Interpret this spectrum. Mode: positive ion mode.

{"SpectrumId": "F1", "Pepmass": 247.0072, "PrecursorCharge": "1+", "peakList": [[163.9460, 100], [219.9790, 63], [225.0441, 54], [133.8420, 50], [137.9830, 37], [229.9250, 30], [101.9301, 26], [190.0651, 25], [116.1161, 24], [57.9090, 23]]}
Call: Reads as inorganic or metal-containing ion. Confidence 0.65. Eluted at 3466 s.

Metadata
Species: Homo sapiens
MS platform: Orbitrap Eclipse
Study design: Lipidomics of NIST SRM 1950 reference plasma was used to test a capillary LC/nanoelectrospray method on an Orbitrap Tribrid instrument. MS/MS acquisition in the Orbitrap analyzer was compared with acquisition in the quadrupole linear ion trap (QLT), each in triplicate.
Method: MS/MS in quadrupole linear ion trap
Material: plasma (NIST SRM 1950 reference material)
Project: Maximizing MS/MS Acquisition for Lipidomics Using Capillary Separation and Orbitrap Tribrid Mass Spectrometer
